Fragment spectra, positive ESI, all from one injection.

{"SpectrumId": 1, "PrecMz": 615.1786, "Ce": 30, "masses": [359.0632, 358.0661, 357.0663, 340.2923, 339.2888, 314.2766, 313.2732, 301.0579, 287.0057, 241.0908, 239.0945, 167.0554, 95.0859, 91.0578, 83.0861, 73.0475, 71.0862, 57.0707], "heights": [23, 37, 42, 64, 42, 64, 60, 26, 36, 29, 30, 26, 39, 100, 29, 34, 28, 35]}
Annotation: By mass alone: 95.0859 C7H11+, 83.0861 C6H11+, 71.0862 C5H11+. No confident formula. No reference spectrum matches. It comes off at 18.9 min.

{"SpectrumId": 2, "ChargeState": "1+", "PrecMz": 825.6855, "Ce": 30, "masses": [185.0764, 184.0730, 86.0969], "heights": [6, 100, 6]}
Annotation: Ion formula probably C48H94N2O6P+. It comes off at 18.9 min.

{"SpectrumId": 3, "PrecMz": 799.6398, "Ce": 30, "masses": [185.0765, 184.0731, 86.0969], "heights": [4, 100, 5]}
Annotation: [M+H]+ of PC O-38:3, C46H88NO7P. What was isolated is the M+1 isotope of that ion. The spectrum may be mixed. It comes off at 18.9 min.

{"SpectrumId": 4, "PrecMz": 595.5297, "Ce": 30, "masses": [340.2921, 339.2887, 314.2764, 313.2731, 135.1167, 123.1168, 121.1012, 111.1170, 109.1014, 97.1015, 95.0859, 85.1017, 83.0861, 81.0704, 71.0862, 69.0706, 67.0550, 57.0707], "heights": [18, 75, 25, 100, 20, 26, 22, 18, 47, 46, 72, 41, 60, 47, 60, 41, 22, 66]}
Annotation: Composition C37H71O5+; not identified further. It comes off at 18.9 min.

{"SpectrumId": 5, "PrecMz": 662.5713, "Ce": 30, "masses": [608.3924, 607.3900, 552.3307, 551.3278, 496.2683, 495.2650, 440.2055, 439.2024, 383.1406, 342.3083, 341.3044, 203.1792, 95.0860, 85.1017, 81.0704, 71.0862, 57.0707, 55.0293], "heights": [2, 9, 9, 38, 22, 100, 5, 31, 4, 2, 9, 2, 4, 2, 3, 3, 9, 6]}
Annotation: Assigned ions: 341.3044 C21H41O3+, 57.0707 C4H9+. Composition C41H76NO5+; not identified further. Some main peaks are unassigned, so the spectrum may be mixed. It comes off at 19.0 min.

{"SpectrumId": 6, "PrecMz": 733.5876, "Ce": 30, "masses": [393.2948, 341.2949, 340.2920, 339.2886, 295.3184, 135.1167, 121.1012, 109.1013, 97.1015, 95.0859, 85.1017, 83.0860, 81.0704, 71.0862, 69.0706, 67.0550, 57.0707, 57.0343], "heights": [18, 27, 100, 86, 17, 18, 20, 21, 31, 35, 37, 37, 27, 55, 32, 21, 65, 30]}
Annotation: By mass alone: 95.0859 C7H11+, 85.1017 C6H13+, 83.0860 C6H11+, 71.0862 C5H11+, 69.0706 C5H9+. No confident formula. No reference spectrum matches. It comes off at 19.0 min.

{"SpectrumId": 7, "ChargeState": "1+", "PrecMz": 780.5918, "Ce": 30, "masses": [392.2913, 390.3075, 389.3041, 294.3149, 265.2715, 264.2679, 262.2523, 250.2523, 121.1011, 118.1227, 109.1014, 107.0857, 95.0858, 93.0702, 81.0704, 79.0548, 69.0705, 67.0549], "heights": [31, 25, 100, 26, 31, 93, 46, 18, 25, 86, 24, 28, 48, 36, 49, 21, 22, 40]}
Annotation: Composition C45H83NO7P+; not identified further. It comes off at 18.9 min.

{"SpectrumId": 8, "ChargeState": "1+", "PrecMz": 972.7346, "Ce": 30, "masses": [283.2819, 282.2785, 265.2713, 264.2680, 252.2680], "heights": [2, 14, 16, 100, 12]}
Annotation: Composition C54H102NO13+; not identified further. It comes off at 18.9 min.

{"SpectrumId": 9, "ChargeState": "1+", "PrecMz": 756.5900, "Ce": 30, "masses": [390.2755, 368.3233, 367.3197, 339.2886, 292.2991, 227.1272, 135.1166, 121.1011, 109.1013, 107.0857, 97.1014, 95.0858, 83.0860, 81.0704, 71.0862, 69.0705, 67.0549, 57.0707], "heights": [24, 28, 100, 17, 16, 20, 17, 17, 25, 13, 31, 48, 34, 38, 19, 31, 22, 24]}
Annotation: Composition C43H83NO7P+; not identified further. It comes off at 18.9 min.

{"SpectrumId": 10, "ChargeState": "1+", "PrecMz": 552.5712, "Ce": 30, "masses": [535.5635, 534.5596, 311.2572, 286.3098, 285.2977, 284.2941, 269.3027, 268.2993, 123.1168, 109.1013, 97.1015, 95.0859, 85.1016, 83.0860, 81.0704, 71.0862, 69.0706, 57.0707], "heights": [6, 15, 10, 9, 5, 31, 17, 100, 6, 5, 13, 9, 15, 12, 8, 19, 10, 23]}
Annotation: Ion formula probably C36H74NO2+. The call may need more than this one scan. It comes off at 19.0 min.

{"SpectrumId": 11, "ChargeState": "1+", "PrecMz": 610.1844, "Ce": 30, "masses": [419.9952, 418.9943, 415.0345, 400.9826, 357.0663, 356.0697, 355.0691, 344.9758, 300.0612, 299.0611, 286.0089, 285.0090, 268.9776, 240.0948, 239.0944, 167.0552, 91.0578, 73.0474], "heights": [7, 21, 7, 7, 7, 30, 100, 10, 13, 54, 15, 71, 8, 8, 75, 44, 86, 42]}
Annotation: Likely siloxane background ion. It comes off at 18.9 min.

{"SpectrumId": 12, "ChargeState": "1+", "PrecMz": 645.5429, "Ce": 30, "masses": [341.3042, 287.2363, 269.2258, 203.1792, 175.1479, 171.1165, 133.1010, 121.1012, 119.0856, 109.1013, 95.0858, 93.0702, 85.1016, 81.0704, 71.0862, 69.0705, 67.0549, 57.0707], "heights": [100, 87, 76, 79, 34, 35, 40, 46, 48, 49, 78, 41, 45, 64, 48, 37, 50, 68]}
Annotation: Composition C41H73O5+; not identified further. It comes off at 19.0 min.

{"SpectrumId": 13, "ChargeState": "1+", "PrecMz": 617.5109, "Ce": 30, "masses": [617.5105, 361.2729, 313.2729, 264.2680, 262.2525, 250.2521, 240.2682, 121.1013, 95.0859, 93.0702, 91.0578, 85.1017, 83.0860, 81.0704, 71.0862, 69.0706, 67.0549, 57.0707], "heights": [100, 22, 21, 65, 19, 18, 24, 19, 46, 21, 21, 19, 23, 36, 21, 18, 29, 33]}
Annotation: Composition C37H70NaO5+; not identified further. Class: Glycerolipids. Another ion of the same compound would help confirm this. It comes off at 18.9 min.

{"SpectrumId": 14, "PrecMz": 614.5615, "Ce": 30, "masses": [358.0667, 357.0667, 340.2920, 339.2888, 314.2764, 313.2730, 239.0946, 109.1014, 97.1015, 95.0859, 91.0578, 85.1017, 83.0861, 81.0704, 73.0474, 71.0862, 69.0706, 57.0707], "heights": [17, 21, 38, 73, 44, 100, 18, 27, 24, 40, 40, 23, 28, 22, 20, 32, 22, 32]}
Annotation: By mass alone: 109.1014 C8H13+, 97.1015 C7H13+, 95.0859 C7H11+, 83.0861 C6H11+, 71.0862 C5H11+. No confident formula. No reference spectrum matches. The spectrum may be mixed. It comes off at 18.9 min.

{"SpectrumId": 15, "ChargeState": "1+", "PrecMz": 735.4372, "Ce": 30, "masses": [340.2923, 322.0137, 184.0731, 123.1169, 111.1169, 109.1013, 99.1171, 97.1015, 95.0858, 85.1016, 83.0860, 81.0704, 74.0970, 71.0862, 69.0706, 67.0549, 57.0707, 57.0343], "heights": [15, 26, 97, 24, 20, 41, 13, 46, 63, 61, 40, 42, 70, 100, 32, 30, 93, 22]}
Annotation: By mass alone: 97.1015 C7H13+, 95.0858 C7H11+, 85.1016 C6H13+, 74.0970 C4H12N+, 71.0862 C5H11+. No confident formula. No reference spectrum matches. It comes off at 18.9 min.

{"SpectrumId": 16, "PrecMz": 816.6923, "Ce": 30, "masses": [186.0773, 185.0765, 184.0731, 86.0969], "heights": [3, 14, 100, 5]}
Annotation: Ion formula probably C46H95N3O6P+. Another ion of the same compound would help confirm this. The spectrum may be mixed. It comes off at 18.9 min.

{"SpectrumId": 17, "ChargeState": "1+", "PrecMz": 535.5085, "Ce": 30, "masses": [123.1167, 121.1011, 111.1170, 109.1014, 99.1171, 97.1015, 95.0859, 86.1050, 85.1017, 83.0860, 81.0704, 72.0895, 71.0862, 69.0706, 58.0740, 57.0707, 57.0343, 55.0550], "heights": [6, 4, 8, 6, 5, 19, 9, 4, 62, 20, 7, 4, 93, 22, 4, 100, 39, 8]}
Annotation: By mass alone: 97.1015 C7H13+, 85.1017 C6H13+, 83.0860 C6H11+, 71.0862 C5H11+, 69.0706 C5H9+. No confident formula. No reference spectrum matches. It comes off at 18.9 min.

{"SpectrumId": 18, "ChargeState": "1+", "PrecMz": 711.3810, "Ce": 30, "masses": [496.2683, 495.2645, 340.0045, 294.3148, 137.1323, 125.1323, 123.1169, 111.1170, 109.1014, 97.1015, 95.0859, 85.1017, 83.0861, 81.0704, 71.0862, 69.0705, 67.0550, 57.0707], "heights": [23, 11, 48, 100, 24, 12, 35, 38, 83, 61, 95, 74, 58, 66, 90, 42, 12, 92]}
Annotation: By mass alone: 109.1014 C8H13+, 95.0859 C7H11+, 85.1017 C6H13+, 81.0704 C6H9+, 71.0862 C5H11+. No confident formula. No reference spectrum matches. It comes off at 19.0 min.

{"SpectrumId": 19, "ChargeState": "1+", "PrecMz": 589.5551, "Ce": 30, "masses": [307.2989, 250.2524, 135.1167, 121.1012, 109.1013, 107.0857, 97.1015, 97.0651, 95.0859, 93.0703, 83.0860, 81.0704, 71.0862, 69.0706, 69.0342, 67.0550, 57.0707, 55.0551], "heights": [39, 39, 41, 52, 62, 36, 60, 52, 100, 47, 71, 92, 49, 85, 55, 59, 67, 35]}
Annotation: Ion formula probably C39H73O3+. It comes off at 18.9 min.

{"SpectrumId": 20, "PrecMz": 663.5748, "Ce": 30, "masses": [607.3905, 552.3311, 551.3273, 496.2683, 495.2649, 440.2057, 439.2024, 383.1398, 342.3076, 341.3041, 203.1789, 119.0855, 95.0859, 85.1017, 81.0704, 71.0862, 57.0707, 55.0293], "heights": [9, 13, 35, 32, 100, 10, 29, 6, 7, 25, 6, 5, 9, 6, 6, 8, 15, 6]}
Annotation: Composition C41H76NO5+; not identified further. What was isolated is the M+1 isotope of that ion. The spectrum may be mixed. It comes off at 19.0 min.

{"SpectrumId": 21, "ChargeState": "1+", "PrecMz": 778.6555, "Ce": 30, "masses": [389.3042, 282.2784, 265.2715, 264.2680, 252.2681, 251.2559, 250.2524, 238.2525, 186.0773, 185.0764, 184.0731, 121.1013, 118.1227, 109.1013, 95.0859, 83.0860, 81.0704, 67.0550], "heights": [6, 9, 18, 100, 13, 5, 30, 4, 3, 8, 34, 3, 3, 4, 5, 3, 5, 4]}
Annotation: By mass alone: 95.0859 C7H11+, 81.0704 C6H9+. No confident formula. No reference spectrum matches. It comes off at 19.0 min.

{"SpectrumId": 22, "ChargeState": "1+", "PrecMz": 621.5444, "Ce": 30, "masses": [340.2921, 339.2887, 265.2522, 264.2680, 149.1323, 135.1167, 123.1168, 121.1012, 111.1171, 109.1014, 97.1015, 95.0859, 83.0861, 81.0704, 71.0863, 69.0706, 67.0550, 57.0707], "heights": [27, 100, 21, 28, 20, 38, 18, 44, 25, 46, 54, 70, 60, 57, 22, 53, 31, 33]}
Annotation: Composition C39H73O5+; not identified further. It comes off at 18.9 min.

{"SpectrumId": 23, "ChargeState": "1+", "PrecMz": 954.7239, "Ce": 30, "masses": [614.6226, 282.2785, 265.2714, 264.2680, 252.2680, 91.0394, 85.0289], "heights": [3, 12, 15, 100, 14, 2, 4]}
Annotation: Composition C54H100NO12+; not identified further. It comes off at 19.0 min.

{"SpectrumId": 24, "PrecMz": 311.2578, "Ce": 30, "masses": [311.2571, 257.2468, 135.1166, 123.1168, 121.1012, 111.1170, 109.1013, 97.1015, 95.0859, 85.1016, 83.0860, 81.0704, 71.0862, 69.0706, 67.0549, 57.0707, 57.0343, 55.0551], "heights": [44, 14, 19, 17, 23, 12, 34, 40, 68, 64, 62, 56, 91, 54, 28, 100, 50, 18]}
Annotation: Ion formula probably C19H35O3+. The call may need more than this one scan. It comes off at 18.9 min.

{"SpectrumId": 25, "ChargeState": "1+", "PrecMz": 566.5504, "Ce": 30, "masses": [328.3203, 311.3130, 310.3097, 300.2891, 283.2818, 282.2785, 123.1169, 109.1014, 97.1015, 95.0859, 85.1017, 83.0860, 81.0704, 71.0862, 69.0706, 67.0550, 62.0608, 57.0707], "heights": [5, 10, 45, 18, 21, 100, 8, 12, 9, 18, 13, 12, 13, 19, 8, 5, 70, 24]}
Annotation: Peaks explained: 95.0859 C7H11+, 71.0862 C5H11+, 62.0608 C2H8NO+, 57.0707 C4H9+. Composition C36H72NO3+; not identified further. It comes off at 19.0 min.

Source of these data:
Source: Cricetulus griseus
MS platform: Thermo Q Exactive Orbitrap
Extract: acidified chloroform/methanol (1:2)
Material: Golgi membrane from CHO cells
Sample: Golgi membrane sample; chromatography: Reversed phase; ACQUITY BEH C8 column (2.1 × 100 mm, 1.7 µm)
Title: Analysis of short chain phosphatidylcholine (PC) on the Golgi membrane
